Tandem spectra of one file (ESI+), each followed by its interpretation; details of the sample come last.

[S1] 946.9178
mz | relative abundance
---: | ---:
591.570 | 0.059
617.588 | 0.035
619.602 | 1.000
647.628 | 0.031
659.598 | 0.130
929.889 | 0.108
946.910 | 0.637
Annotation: Neutral losses: NH3 to 929.889. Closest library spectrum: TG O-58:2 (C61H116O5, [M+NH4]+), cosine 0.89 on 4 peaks; too weak to name it. tR 705 s.

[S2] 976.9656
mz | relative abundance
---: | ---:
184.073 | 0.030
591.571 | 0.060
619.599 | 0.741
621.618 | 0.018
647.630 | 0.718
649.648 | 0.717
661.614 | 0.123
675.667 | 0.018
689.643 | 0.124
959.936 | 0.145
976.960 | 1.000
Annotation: Composition C63H126NO5+; not identified further. tR 744 s.

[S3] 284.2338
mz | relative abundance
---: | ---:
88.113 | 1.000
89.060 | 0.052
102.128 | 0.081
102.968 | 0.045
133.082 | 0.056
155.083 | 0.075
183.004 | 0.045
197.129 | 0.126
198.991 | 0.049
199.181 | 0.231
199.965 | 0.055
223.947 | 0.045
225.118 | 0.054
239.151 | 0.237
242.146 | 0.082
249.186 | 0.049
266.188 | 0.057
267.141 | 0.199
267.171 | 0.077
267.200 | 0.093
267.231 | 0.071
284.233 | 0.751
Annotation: Low-mass fragments fit 102.128 C6H16N+, 89.060 C4H9O2+, 88.113 C5H14N+. Ranked ion formulas (unconfirmed): C15H30N3O2+ (40% of fragment height). tR 782 s.

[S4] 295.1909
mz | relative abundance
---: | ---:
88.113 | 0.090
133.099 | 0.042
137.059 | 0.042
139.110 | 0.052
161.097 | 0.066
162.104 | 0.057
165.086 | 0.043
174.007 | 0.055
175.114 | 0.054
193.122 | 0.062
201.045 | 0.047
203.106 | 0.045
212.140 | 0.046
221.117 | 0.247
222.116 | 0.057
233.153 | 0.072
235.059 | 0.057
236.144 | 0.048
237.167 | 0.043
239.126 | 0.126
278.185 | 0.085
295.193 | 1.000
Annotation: Composition C17H27O4+; not identified further. tR 826 s.

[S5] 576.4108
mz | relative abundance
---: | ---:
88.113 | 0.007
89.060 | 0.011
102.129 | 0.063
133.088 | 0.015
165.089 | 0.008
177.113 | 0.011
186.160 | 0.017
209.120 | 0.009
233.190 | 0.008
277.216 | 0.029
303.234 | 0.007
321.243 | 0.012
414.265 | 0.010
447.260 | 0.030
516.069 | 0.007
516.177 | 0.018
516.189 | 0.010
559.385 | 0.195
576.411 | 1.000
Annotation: Tentatively Anapoe-X-114, CC(C)(C)CC(C)(C)c1ccc(OCCOCCOCCOCCOCCOCCOCCOCCO)cc1 or a related isomer (C30H54O9, [M+NH4]+). tR 922 s.
Assigned peaks: 89.060 C4H9O2+ | 177.113 C8H17O4+ | 233.190 C16H25O+ | 277.216 C18H29O2+ | 447.260 C22H39O9+ | 559.385 C30H55O9+ loss of NH3 | 576.411 C30H58NO9+ (precursor)
Structure candidates for C30H54O9 [M+NH4]+, most likely first: Anapoe-X-114, CC(C)(C)CC(C)(C)c1ccc(OCCOCCOCCOCCOCCOCCOCCOCCO)cc1 (21%) | CCCCCCCCc1ccc(OCCOCCOCCOCCOCCOCCOCCOCCO)cc1 (10%) | CCCCCCCCc1ccccc1OCCOCCOCCOCCOCCOCCOCCOCCO (5%) | something else (64%)

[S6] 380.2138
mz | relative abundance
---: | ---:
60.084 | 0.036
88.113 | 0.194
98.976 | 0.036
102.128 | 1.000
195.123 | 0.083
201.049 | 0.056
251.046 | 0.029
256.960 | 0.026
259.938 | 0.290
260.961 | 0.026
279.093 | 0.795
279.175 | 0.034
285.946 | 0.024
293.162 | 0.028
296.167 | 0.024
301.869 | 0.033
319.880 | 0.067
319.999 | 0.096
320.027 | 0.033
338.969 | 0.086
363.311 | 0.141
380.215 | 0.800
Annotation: Low-mass fragments fit 102.128 C6H16N+, 88.113 C5H14N+. tR 1008 s.

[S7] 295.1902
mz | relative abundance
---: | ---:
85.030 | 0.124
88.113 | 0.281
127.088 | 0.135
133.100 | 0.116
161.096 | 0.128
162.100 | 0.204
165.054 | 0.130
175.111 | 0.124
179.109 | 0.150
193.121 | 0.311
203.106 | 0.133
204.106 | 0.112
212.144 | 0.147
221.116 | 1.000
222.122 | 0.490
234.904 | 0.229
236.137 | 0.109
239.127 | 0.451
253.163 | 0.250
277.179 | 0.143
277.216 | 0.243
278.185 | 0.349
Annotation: Neutral losses: H2O to 277.179, C4H8 to 239.127. Low-mass fragments fit 88.113 C5H14N+. tR 1052 s.

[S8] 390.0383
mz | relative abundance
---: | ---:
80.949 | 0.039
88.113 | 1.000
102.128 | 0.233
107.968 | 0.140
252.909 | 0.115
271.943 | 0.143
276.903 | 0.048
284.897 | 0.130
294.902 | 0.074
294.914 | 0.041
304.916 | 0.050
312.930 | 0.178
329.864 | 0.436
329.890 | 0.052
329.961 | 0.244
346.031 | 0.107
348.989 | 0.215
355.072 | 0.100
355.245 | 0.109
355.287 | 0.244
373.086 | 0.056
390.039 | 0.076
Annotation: Low-mass fragments fit 102.128 C6H16N+, 88.113 C5H14N+. tR 710 s.

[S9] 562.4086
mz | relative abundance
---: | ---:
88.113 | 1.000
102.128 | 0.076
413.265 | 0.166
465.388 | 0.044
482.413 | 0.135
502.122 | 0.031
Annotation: Low-mass fragments fit 102.128 C6H16N+, 88.113 C5H14N+. tR 775 s.

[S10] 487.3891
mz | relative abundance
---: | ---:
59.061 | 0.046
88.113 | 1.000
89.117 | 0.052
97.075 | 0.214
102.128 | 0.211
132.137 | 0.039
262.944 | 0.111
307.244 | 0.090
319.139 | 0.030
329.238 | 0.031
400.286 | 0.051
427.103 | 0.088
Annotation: Low-mass fragments fit 102.128 C6H16N+, 88.113 C5H14N+. tR 1036 s.

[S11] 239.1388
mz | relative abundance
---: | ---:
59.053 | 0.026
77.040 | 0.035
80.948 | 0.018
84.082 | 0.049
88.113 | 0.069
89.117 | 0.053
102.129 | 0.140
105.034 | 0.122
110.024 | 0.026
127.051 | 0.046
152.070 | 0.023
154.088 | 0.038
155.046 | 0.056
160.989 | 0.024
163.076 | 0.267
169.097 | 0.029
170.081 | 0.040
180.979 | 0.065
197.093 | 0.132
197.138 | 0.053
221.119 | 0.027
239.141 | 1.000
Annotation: Neutral losses: C3H6 to 197.093. Low-mass fragments fit 110.024 C5H4NO2+, 88.113 C5H14N+. tR 882 s.

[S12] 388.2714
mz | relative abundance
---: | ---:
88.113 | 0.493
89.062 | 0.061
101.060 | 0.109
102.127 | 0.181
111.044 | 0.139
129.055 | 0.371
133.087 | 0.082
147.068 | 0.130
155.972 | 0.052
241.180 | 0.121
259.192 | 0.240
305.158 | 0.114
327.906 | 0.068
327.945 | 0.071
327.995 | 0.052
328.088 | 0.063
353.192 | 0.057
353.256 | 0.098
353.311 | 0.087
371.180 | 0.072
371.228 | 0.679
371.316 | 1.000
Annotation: Low-mass fragments fit 102.127 C6H16N+, 88.113 C5H14N+. tR 965 s.

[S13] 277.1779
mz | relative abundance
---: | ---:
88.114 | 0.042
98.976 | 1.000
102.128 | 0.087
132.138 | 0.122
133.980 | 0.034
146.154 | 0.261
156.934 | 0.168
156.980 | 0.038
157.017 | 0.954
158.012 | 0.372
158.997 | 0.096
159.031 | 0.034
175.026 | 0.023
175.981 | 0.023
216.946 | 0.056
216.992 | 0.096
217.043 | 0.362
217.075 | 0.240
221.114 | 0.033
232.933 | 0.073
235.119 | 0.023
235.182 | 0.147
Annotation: Low-mass fragments fit 146.154 C8H20NO+, 132.138 C7H18NO+, 102.128 C6H16N+. tR 1048 s.

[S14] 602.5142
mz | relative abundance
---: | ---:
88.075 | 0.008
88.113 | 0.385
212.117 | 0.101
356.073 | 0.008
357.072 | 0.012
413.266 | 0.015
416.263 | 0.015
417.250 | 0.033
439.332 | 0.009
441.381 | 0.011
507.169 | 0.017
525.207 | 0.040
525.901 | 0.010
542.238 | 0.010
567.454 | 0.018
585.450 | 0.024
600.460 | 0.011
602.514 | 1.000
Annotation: Low-mass fragments fit 88.113 C5H14N+. Ranked ion formulas (unconfirmed): C38H68NO4+ (30% of fragment height). tR 933 s.

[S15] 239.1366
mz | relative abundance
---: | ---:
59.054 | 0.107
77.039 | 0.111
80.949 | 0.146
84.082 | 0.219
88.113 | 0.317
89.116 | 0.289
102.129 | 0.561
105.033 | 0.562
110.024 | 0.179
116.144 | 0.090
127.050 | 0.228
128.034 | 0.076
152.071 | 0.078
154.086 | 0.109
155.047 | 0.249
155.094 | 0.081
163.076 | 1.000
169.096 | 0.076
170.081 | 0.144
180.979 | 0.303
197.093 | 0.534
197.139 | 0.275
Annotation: Low-mass fragments fit 116.144 C7H18N+, 102.129 C6H16N+, 88.113 C5H14N+, 84.082 C5H10N+. tR 1055 s.

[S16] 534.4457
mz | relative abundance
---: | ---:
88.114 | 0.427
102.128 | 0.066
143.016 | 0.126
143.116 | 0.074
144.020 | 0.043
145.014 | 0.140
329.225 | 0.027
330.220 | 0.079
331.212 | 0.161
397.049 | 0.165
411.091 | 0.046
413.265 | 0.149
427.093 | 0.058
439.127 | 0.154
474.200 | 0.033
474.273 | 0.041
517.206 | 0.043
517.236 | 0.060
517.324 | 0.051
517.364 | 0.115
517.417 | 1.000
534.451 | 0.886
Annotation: Low-mass fragments fit 145.014 C5H5O5+, 102.128 C6H16N+. tR 1013 s.

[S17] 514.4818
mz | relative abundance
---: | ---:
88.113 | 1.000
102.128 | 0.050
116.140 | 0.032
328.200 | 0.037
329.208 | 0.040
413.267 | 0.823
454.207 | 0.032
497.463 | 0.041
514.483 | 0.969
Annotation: Low-mass fragments fit 102.128 C6H16N+, 88.113 C5H14N+. tR 977 s.

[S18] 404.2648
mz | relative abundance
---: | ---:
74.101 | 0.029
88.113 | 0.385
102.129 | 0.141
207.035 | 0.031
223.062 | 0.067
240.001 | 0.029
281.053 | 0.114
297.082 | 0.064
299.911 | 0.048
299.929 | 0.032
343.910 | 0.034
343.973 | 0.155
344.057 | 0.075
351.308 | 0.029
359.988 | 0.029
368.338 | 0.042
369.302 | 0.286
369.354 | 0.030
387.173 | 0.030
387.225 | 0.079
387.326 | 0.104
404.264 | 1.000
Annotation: Low-mass fragments fit 88.113 C5H14N+. tR 1039 s.

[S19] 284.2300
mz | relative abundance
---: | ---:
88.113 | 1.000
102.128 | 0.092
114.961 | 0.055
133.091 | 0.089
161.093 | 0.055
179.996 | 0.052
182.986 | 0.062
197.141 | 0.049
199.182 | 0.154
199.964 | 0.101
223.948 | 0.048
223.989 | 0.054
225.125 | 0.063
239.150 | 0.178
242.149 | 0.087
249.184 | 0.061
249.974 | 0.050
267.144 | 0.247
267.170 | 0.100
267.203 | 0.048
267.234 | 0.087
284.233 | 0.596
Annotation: Low-mass fragments fit 102.128 C6H16N+, 88.113 C5H14N+. tR 960 s.

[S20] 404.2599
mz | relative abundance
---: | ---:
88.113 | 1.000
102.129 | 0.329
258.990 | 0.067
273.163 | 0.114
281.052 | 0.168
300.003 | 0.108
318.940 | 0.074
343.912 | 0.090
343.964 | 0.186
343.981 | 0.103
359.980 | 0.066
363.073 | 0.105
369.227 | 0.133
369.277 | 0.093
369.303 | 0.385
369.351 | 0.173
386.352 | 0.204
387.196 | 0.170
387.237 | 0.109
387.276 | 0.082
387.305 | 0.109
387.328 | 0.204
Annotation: Low-mass fragments fit 102.129 C6H16N+, 88.113 C5H14N+. tR 850 s.

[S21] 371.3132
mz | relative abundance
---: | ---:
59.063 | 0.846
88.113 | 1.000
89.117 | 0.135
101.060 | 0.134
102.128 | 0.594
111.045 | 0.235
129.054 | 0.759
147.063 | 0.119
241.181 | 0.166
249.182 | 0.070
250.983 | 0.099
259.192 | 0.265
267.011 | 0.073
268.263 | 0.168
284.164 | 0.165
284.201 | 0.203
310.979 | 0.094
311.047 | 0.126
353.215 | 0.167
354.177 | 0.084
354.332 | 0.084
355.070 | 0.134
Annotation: Low-mass fragments fit 111.045 C6H7O2+, 102.128 C6H16N+, 88.113 C5H14N+. tR 899 s.

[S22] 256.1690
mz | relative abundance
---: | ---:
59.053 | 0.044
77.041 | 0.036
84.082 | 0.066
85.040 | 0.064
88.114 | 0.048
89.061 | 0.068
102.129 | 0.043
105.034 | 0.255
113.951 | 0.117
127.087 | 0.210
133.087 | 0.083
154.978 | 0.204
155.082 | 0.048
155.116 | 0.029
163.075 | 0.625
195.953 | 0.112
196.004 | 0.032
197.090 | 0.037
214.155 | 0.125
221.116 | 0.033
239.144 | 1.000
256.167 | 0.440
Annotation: No confident match or formula. tR 715 s.

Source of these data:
Organism or sample type: Mus musculus
Sample metadata: health: diabetic; enos background: +/+; material: retina; genotype: db/db
Title: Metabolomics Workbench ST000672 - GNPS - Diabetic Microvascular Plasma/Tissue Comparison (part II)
